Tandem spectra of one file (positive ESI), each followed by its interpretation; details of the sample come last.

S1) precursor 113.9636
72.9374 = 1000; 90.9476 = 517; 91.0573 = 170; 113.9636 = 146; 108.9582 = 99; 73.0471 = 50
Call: Probably not a sample metabolite as such: iron adduct ion, FeC2H4NO+. Elutes at 1.7 min.

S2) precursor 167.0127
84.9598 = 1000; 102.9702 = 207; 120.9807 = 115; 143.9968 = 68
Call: Likely inorganic or metal-containing ion. Elutes at 1.7 min.

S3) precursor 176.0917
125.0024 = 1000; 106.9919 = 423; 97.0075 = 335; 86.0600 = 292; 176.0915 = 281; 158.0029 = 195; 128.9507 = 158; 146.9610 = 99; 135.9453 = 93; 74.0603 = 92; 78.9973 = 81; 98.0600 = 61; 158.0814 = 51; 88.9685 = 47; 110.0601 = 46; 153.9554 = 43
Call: Ion formula C7H14NO4+; adduct and structure open. Some main peaks are unassigned, so the spectrum may be mixed. Elutes at 1.4 min.

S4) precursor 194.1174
194.1174 = 1000 [precursor]; 135.0439 = 978 [C8H7O2+ (C3H9N lost)]; 107.0490 = 119 [C7H7O+ (C4H9NO lost)]
Call: Ion formula C11H16NO2+; adduct and structure open. Elutes at 1.6 min.

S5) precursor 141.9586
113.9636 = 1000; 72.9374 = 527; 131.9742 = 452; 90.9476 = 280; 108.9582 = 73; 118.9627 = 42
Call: Likely inorganic or metal-containing ion. Elutes at 1.6 min.

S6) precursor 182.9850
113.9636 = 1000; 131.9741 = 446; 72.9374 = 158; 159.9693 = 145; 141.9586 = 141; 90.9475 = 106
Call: Likely inorganic or metal-containing ion. Elutes at 1.2 min.

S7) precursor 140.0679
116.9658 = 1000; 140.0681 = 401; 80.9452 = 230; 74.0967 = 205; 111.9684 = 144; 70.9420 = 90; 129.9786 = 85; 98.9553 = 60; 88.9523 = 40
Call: Likely inorganic or metal-containing ion. Elutes at 1.4 min.

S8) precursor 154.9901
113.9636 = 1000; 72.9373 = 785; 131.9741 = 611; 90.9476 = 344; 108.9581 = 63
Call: Likely inorganic or metal-containing ion. Elutes at 1.2 min.

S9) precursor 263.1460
263.1461 = 1000 [precursor]; 246.1195 = 425 [C8H16N5O4+ (NH3 lost)]; 221.1243 = 382 [C7H17N4O4+ (CH2N2 lost)]; 204.0979 = 368 [C7H14N3O4+ (CH5N3 lost)]; 144.0654 = 81; 186.0873 = 80 [C7H12N3O3+ (CH7N3O lost)]; 164.9202 = 76; 179.1027 = 61 [C6H15N2O4+ (C2H4N4 lost)]; 203.1140 = 40 [C7H15N4O3+ (CH4N2O lost)]; 98.0598 = 36 [C5H8NO+]; 229.0928 = 30; 126.0549 = 29; 108.0442 = 27; 80.0494 = 25 [C5H6N+]; 142.9383 = 23; 151.0501 = 22; 206.9414 = 21; 243.8483 = 20
Call: Tentatively Streptidine, NC(N)=NC1C(O)C(O)C(O)C(N=C(N)N)C1O or a related isomer (C8H18N6O4, [M+H]+). Likely class: Organooxygen compounds. Elutes at 1.2 min.
Candidates for C8H18N6O4 [M+H]+, with the chance of each: 33% Streptidine, NC(N)=NC1C(O)C(O)C(O)C(N=C(N)N)C1O; 5% NN=CNC1C(O)C(O)C(O)C(N=C(N)N)C1O; 62% something else

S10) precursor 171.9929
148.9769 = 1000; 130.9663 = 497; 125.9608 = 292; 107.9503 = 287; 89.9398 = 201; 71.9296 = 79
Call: Likely inorganic or metal-containing ion. Elutes at 1.6 min.

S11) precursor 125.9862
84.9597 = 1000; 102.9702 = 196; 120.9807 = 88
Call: Probably not a sample metabolite as such: calcium adduct ion, CaC3H4NO2+. Elutes at 1.2 min.

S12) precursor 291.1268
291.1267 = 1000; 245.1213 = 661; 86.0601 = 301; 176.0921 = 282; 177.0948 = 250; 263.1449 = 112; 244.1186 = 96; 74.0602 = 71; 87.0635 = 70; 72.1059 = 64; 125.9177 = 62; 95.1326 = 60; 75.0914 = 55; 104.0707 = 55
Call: Mass differences fit CH2O2 to 245.1213. Elutes at 1.2 min.

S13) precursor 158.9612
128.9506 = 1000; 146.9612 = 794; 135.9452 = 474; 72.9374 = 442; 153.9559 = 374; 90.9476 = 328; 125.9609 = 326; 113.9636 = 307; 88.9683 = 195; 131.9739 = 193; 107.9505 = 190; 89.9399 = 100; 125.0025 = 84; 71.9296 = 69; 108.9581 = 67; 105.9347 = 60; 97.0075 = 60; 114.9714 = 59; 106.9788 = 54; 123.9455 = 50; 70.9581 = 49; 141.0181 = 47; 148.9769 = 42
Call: Likely inorganic or metal-containing ion. Elutes at 1.2 min.

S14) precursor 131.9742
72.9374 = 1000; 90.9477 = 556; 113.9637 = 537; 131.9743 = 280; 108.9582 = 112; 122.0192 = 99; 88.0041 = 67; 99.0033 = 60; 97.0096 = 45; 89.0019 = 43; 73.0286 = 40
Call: Probably not a sample metabolite as such: iron adduct ion, FeC2H6NO2+. Elutes at 1.3 min.

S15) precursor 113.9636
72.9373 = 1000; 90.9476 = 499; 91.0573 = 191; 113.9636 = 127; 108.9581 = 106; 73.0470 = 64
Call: Probably not a sample metabolite as such: iron adduct ion, FeC2H4NO+. Elutes at 1.1 min.

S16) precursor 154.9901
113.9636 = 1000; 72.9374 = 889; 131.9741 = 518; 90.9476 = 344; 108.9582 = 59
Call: Likely inorganic or metal-containing ion. Elutes at 1.7 min.

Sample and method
MS platform: Q Exactive
Run details: run type: standard; method: Q Exactive, Scherzo column
Dataset: Fungal symbiont annotation validation
